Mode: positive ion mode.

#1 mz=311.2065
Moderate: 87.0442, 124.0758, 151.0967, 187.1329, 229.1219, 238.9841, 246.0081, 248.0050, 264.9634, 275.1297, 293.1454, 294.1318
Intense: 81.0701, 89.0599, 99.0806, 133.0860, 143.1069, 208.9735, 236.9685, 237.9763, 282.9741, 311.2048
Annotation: Ion formula probably C14H31O7+. Eluted at 247 s.

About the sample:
Source given for the study: environmental samples
Acquired on: Q Exactive
Study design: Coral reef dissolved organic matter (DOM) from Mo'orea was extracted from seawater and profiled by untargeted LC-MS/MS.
Method: Q Exactive LC-MS/MS, PPL extract
Material: seawater DOM (PPL extract)
Setting: coral reef, Mo'orea
Project: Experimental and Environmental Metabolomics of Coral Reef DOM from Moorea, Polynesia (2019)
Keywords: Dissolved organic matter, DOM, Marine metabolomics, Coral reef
